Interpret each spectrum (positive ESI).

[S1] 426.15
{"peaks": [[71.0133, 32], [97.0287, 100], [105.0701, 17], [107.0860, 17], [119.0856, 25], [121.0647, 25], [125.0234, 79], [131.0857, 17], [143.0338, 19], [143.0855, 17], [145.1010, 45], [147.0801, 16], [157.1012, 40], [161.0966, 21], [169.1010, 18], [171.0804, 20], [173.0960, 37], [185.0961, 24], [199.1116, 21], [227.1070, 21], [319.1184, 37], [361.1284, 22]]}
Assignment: Low-mass fragments fit 169.1010 C13H13+, 157.1012 C12H13+, 145.1010 C11H13+, 143.0855 C11H11+, 131.0857 C10H11+, 125.0234 C6H5O3+, 121.0647 C8H9O+, 119.0856 C9H11+, 107.0860 C8H11+, 105.0701 C8H9+, 97.0287 C5H5O2+, 71.0133 C3H3O2+. Elutes at 1.8 min.

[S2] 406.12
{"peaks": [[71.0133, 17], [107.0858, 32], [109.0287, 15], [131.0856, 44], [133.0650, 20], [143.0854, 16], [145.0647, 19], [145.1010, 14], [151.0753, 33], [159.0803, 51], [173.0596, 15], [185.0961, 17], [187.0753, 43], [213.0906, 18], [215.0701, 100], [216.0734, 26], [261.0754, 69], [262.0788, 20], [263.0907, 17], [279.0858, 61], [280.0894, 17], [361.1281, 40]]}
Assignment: Likely calcium adduct ion: CaC15H28NO7S+. Estimated probability 0.55. Elutes at 1.8 min.

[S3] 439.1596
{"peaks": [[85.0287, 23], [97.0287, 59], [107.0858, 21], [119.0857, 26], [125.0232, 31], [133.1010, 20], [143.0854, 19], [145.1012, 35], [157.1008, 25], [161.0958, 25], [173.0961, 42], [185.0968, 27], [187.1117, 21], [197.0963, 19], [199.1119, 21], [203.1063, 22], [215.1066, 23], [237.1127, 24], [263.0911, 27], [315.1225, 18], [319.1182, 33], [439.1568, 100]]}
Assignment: Low-mass fragments fit 145.1012 C11H13+, 143.0854 C11H11+, 133.1010 C10H13+, 125.0232 C6H5O3+, 119.0857 C9H11+, 107.0858 C8H11+, 97.0287 C5H5O2+, 85.0287 C4H5O2+. Elutes at 1.8 min.

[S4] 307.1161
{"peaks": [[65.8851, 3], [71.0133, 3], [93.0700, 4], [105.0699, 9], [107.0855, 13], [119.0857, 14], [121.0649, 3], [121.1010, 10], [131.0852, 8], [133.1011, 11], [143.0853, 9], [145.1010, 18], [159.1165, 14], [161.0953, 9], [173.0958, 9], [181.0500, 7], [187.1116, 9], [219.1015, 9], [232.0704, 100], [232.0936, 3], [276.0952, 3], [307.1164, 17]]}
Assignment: Low-mass fragments fit 145.1010 C11H13+, 143.0853 C11H11+, 133.1011 C10H13+, 131.0852 C10H11+, 119.0857 C9H11+, 107.0855 C8H11+, 105.0699 C8H9+. Elutes at 1.8 min.

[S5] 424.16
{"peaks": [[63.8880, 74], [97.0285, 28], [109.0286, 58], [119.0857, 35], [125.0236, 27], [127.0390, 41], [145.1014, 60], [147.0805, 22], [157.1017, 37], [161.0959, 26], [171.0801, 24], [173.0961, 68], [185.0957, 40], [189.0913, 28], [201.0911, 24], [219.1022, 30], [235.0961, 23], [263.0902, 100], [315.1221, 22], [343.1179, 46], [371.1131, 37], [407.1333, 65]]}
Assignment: Low-mass fragments fit 161.0959 C11H13O+, 157.1017 C12H13+, 145.1014 C11H13+, 127.0390 C6H7O3+, 125.0236 C6H5O3+, 119.0857 C9H11+, 109.0286 C6H5O2+, 97.0285 C5H5O2+. Elutes at 1.8 min.

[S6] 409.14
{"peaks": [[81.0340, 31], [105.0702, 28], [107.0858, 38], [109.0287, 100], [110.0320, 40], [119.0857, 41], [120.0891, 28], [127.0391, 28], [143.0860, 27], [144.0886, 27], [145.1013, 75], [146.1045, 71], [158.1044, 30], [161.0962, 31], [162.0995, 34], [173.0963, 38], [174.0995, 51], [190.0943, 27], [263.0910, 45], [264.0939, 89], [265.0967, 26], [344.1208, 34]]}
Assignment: Tentative composition C20H23O9+. What was isolated is the M+2 isotope of that ion. Elutes at 1.8 min.

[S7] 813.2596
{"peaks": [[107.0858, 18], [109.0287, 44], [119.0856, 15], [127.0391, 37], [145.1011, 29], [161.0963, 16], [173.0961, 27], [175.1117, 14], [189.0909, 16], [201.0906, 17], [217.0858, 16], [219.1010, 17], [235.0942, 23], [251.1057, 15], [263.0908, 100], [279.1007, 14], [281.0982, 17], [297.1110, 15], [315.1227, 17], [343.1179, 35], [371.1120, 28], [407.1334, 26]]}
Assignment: Low-mass fragments fit 145.1011 C11H13+, 127.0391 C6H7O3+, 119.0856 C9H11+, 109.0287 C6H5O2+, 107.0858 C8H11+. Elutes at 1.8 min.

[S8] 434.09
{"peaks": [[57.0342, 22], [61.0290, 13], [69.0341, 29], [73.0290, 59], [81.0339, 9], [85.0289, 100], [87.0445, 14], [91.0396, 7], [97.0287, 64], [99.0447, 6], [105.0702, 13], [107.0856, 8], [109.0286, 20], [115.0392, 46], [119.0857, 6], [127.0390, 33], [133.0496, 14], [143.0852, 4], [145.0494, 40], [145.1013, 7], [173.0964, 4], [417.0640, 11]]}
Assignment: Low-mass fragments fit 145.1013 C11H13+, 127.0390 C6H7O3+, 119.0857 C9H11+, 115.0392 C5H7O3+, 109.0286 C6H5O2+, 107.0856 C8H11+, 105.0702 C8H9+, 99.0447 C5H7O2+, 97.0287 C5H5O2+, 91.0396 C3H7O3+, 87.0445 C4H7O2+, 85.0289 C4H5O2+, 81.0339 C5H5O+, 73.0290 C3H5O2+, 69.0341 C4H5O+, 61.0290 C2H5O2+. Elutes at 1.9 min.

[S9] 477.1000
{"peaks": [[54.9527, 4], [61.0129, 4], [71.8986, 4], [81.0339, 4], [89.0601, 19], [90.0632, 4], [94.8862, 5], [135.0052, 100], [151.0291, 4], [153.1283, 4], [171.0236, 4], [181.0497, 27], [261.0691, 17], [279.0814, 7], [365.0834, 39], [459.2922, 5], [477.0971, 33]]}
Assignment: Low-mass fragments fit 89.0601 C4H9O2+. Often a marker: 89.0601 (polyethylene glycol unit); isomers are possible. Elutes at 1.9 min.

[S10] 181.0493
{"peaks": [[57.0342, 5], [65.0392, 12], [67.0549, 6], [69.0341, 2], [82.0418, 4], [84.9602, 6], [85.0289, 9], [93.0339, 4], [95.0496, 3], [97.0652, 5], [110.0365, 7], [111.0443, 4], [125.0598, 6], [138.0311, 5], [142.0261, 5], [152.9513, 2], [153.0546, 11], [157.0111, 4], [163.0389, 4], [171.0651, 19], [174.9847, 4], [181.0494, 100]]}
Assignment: Low-mass fragments fit 153.0546 C8H9O3+, 125.0598 C7H9O2+, 111.0443 C6H7O2+, 97.0652 C6H9O+, 95.0496 C6H7O+, 93.0339 C6H5O+, 85.0289 C4H5O2+, 69.0341 C4H5O+, 67.0549 C5H7+, 65.0392 C5H5+. Elutes at 1.9 min.

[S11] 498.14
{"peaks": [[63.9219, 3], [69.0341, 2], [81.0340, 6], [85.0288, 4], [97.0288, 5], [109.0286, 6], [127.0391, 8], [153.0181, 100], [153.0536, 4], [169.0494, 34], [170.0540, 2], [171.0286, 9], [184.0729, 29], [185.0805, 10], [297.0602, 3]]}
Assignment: Low-mass fragments fit 127.0391 C6H7O3+, 109.0286 C6H5O2+, 81.0340 C5H5O+. Elutes at 1.9 min.

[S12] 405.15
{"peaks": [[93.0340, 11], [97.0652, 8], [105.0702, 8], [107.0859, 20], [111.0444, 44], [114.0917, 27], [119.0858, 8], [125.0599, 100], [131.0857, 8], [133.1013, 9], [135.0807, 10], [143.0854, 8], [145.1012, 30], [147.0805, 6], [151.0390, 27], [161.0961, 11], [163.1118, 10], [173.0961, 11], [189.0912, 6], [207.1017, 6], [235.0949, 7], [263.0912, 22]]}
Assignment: Low-mass fragments fit 163.1118 C11H15O+, 145.1012 C11H13+, 143.0854 C11H11+, 135.0807 C9H11O+, 133.1013 C10H13+, 131.0857 C10H11+, 125.0599 C7H9O2+, 119.0858 C9H11+, 114.0917 C6H12NO+, 111.0444 C6H7O2+, 107.0859 C8H11+, 105.0702 C8H9+, 97.0652 C6H9O+, 93.0340 C6H5O+. Elutes at 1.9 min.

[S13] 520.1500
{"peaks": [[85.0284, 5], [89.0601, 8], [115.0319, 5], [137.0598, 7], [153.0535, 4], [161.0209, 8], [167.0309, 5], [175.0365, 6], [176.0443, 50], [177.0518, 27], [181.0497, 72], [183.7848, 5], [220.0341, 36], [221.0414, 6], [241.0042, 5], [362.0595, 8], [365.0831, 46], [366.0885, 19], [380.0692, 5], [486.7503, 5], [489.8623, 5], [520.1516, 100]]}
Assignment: Tentative composition C23H28NaO12+. What was isolated is the M+1 isotope of that ion. Estimated probability 0.60. Elutes at 2.0 min.

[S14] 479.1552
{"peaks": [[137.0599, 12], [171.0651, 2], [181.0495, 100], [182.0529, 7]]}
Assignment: Unassigned. Elutes at 2.0 min.

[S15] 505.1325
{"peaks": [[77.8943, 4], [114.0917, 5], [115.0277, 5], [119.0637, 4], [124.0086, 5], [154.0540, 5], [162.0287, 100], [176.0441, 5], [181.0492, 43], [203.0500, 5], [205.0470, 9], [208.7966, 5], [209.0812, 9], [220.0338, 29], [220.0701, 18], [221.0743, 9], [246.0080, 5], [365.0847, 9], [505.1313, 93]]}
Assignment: Low-mass fragments fit 114.0917 C6H12NO+. Elutes at 2.0 min.

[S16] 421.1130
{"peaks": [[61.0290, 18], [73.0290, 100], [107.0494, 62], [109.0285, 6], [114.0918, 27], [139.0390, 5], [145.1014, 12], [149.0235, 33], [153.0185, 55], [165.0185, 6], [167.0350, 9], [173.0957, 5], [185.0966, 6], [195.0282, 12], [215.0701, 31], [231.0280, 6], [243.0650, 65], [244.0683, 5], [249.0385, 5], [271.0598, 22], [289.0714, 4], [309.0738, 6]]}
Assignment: Low-mass fragments fit 145.1014 C11H13+, 139.0390 C7H7O3+, 114.0918 C6H12NO+, 109.0285 C6H5O2+, 107.0494 C7H7O+, 73.0290 C3H5O2+, 61.0290 C2H5O2+. Elutes at 2.0 min.

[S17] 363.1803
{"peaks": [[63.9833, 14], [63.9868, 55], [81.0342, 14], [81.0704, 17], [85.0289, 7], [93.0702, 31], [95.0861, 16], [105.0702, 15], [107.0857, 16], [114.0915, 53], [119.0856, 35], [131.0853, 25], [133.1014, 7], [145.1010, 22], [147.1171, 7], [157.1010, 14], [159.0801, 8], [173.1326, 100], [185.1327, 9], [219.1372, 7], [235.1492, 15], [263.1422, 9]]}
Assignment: Low-mass fragments fit 173.1326 C13H17+, 157.1010 C12H13+, 147.1171 C11H15+, 145.1010 C11H13+, 133.1014 C10H13+, 131.0853 C10H11+, 119.0856 C9H11+, 114.0915 C6H12NO+, 107.0857 C8H11+, 105.0702 C8H9+, 95.0861 C7H11+, 93.0702 C7H9+, 85.0289 C4H5O2+, 81.0704 C6H9+, 81.0342 C5H5O+. Elutes at 2.2 min.

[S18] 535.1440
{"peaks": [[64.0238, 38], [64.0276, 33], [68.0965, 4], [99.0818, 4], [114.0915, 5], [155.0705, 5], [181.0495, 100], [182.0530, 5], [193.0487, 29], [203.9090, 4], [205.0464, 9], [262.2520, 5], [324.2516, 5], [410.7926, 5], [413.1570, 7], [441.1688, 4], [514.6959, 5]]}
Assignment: Low-mass fragments fit 155.0705 C8H11O3+, 114.0915 C6H12NO+. Elutes at 2.2 min.

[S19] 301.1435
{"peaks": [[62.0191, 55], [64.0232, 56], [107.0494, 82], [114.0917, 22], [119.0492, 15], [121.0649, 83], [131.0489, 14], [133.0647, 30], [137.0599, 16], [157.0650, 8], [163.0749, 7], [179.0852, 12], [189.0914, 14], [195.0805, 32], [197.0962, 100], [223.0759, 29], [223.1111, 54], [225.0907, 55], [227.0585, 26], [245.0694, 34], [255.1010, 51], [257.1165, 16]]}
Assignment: Low-mass fragments fit 121.0649 C8H9O+, 114.0917 C6H12NO+, 107.0494 C7H7O+. Elutes at 2.2 min.

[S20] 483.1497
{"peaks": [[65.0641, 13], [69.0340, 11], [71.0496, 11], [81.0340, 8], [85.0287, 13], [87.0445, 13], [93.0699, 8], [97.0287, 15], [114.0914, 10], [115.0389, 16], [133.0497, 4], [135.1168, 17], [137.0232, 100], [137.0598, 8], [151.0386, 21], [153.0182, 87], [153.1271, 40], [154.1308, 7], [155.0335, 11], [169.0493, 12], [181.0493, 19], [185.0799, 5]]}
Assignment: Low-mass fragments fit 137.0232 C7H5O3+, 135.1168 C10H15+, 115.0389 C5H7O3+, 114.0914 C6H12NO+, 97.0287 C5H5O2+, 93.0699 C7H9+, 87.0445 C4H7O2+, 85.0287 C4H5O2+, 81.0340 C5H5O+, 71.0496 C4H7O+, 69.0340 C4H5O+. Elutes at 2.2 min.

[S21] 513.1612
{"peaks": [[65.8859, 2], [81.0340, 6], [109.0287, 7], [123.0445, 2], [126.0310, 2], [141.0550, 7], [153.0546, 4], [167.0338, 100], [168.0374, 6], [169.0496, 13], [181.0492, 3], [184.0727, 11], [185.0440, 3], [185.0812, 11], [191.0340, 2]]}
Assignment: Low-mass fragments fit 141.0550 C7H9O3+, 109.0287 C6H5O2+, 81.0340 C5H5O+. Elutes at 2.3 min.

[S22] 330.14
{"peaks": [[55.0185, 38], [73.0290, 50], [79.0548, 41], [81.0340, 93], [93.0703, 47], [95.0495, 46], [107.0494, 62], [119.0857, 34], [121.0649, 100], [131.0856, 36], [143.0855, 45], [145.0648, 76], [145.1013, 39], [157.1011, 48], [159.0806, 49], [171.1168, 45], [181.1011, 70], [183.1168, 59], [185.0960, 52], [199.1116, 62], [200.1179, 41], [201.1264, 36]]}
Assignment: Low-mass fragments fit 121.0649 C8H9O+, 119.0857 C9H11+, 107.0494 C7H7O+, 95.0495 C6H7O+, 93.0703 C7H9+, 81.0340 C5H5O+, 79.0548 C6H7+, 73.0290 C3H5O2+. Elutes at 2.3 min.

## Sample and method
Sample origin: Euphorbiaceae
Instrument: Q-Exactive Plus
Preparation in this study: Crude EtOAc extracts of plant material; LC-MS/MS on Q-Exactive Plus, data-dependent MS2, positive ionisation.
Material: plant crude extract
Setting: New Caledonia
Extract: ethyl acetate
Method: Q-Exactive Plus, ddMS2, positive mode
Data set: New Caledonian Euphorbiaceae part2
